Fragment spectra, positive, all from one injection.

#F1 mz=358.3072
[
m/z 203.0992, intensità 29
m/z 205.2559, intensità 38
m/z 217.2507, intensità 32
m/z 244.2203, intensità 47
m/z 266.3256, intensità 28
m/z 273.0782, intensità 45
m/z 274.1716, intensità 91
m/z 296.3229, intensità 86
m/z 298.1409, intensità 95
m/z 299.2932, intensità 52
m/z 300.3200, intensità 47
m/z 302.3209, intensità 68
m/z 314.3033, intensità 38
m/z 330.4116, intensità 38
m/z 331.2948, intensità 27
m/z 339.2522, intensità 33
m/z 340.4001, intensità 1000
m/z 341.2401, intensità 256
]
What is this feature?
The ion is C22H41NNaO+. This ion alone may not settle the call. Much of the strong signal is not assigned to this ion. Eluted at 31.8 min.

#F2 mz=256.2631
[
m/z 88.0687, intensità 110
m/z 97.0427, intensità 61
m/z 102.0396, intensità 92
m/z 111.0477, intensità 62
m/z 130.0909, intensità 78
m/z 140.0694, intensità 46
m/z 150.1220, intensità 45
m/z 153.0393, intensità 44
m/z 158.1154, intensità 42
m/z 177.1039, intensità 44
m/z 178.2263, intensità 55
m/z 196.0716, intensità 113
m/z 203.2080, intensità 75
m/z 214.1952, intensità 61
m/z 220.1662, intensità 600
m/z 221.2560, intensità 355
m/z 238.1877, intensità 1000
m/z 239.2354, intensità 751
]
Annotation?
Ion formula probably C16H34NO+. A better scan would help confirm this. Much of the strong signal is not assigned to this ion. Eluted at 31.9 min.

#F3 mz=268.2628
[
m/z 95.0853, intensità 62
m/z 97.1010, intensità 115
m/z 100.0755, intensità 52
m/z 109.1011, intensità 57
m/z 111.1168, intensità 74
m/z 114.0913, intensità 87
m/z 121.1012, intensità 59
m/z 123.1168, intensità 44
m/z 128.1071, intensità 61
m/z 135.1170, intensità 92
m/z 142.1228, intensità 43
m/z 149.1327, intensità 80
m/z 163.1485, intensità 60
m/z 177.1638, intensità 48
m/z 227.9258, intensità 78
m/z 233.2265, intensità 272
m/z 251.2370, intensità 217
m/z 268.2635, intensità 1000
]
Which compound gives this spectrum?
Probably FA 17:1 amide, C17H33NO, as [M+H]+. Estimated probability 0.81. Eluted at 31.7 min.
Assigned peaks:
  95.0853 = C7H11+
  97.1010 = C7H13+
  100.0755 = C5H10NO+
  109.1011 = C8H13+
  111.1168 = C8H15+
  114.0913 = C6H12NO+
  121.1012 = C9H13+
  123.1168 = C9H15+
  128.1071 = C7H14NO+
  135.1170 = C10H15+
  142.1228 = C8H16NO+
  233.2265 = C17H29+ loss of H2O + NH3
  251.2370 = C17H31O+ loss of NH3
  268.2635 = precursor

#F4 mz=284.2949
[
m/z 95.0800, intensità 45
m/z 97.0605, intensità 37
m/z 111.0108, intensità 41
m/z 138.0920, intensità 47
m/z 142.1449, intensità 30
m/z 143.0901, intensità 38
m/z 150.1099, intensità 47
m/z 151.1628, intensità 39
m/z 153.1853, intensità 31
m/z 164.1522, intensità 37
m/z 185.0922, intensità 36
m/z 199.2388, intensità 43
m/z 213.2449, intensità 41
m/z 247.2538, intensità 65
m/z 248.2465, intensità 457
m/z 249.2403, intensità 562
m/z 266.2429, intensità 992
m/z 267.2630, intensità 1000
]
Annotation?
Ion formula probably C18H38NO+. A better scan would help confirm this. Much of the strong signal is not assigned to this ion. Eluted at 32.0 min.

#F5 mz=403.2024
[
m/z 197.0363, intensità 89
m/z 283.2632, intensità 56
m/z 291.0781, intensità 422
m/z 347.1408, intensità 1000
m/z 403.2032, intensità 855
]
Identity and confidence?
Ion formula probably C23H32O4P+. Estimated probability 0.60. Eluted at 31.8 min.
Assigned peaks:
  197.0363 = C9H10O3P+
  291.0781 = C15H16O4P+
  347.1408 = C19H24O4P+ loss of C4H8
  403.2032 = precursor
Candidates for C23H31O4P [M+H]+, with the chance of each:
  Cc1cc2c(c(C(C)(C)C)c1)OP(=O)(O)Oc1c(cc(C)cc1C(C)(C)C)C2 0.27
  other 0.73

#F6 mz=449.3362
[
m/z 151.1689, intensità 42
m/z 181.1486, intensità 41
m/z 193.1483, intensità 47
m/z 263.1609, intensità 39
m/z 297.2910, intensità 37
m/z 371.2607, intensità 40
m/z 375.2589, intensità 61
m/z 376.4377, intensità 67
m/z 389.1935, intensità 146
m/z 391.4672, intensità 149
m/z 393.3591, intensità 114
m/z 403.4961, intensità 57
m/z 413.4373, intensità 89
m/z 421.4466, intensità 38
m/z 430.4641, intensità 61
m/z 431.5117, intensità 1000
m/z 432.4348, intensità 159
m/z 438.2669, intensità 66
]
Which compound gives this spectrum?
Ion formula probably C26H45N2O4+. A better scan would help confirm this. Much of the strong signal is not assigned to this ion. Eluted at 32.2 min.

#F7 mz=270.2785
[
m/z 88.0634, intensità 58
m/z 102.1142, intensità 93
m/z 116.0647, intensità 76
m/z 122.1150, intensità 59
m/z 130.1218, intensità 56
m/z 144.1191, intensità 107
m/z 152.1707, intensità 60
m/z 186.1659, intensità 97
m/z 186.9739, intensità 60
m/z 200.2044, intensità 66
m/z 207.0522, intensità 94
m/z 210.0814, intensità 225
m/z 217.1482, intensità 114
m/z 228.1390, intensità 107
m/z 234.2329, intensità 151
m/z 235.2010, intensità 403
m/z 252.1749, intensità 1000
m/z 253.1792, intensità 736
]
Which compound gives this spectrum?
Ion formula probably C17H36NO+. Much of the strong signal is not assigned to this ion. Eluted at 32.2 min.

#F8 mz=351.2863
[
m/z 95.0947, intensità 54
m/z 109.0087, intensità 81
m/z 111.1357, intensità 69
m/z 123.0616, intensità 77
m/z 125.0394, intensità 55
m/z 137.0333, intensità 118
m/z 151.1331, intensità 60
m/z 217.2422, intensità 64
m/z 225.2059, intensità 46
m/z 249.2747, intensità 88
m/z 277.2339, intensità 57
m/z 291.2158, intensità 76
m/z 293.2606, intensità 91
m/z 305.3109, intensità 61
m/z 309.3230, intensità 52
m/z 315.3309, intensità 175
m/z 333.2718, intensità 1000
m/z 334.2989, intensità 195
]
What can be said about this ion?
Ion formula probably C20H40NaO3+. This ion alone may not settle the call. Eluted at 32.0 min.

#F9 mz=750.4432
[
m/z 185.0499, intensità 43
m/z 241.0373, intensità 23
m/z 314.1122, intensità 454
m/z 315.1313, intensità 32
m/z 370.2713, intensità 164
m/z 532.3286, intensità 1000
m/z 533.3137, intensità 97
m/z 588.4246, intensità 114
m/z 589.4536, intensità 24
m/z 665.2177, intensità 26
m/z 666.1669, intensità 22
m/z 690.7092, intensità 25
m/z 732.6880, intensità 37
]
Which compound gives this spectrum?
Ion C44H61N3NaO6+, likely [M+Na]+ of C44H61N3O6; structure open. A better scan would help confirm this. Estimated probability 0.80. Eluted at 32.2 min.
Assigned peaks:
  314.1122 = C14H17N3NaO4+
  532.3286 = C34H43N3NaO+
  533.3137 = C34H42N2NaO2+
Candidates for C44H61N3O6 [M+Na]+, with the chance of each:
  CC(C)(C)c1cc(Cn2c(=O)n(Cc3cc(C(C)(C)C)c(O)c(C(C)(C)C)c3)c(=O)n(Cc3cc(C(C)(C)C)c(O)c(C(C)(C)C)c3)c2=O)ccc1O 0.17
  other 0.83

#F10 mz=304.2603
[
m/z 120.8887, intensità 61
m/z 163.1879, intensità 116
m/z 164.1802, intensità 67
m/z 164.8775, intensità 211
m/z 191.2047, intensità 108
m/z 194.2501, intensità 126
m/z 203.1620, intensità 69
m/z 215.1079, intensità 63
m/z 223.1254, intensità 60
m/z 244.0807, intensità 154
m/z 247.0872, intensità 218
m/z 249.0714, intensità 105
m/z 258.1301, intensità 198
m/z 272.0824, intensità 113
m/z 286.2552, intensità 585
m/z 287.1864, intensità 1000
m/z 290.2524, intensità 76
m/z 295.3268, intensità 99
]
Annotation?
The ion is C18H35NNaO+. This ion alone may not settle the call. Much of the strong signal is not assigned to this ion. Eluted at 32.0 min.

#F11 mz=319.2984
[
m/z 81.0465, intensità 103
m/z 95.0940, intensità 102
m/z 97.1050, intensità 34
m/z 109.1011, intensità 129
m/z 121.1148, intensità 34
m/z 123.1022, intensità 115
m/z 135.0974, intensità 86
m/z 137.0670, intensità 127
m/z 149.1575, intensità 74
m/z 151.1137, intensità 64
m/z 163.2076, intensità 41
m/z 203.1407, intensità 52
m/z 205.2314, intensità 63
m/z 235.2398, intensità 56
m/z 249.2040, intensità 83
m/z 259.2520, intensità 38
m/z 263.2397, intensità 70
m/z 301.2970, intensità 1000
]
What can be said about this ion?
The ion is C22H39O+. A better scan would help confirm this. Much of the strong signal is not assigned to this ion. Eluted at 31.9 min.

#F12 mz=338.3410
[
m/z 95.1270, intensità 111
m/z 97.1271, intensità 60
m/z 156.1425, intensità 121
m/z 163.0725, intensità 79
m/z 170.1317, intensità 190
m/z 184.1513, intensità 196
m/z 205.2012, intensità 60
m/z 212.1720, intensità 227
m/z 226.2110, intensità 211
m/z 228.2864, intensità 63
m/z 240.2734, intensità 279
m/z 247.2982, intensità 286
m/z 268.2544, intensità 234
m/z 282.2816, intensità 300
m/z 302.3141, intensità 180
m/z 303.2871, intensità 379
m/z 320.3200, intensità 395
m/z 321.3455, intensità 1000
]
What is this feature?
Ion formula probably C22H44NO+. A better scan would help confirm this. Much of the strong signal is not assigned to this ion. Eluted at 31.8 min.

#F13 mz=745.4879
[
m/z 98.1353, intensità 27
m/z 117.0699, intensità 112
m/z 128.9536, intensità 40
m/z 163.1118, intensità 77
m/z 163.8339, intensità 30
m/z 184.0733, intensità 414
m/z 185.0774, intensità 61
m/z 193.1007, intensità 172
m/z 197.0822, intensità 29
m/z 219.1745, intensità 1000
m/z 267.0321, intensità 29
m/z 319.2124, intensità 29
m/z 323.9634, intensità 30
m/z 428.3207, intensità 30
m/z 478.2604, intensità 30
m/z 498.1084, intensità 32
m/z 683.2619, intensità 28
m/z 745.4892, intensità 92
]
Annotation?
Fragments with one fitting formula: 163.1118 C11H15O+, 117.0699 C9H9+. No formula scored well. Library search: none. Eluted at 32.1 min.

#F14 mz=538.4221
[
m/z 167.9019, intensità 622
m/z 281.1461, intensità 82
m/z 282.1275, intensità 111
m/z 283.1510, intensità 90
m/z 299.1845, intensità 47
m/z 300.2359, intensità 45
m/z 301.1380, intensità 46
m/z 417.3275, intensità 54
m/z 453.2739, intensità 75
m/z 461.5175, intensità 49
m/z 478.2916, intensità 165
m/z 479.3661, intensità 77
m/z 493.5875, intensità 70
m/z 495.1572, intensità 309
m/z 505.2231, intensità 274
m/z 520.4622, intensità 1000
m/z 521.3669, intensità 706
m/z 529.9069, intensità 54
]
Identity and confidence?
The ion is C28H61NO6P+. A better scan would help confirm this. Much of the strong signal is not assigned to this ion. Eluted at 32.1 min.

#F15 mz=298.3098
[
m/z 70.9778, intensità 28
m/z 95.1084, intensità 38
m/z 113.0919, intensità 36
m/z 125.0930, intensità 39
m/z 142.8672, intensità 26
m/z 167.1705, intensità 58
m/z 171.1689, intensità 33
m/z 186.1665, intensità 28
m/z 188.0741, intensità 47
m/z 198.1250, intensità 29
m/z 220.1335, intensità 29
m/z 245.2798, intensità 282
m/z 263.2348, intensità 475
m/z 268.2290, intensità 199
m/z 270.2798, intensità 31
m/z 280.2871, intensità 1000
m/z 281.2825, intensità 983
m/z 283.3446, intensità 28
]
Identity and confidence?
Ion formula probably C19H40NO+. Eluted at 31.9 min.

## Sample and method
Species: Homo sapiens
MS platform: LTQ Orbitrap Velos
Material: Calu-3 2B4 cells
Method: lipidomics, positive mode
Time: 12 hours
Treatment: MERS-CoV delta16 mutant infection
Data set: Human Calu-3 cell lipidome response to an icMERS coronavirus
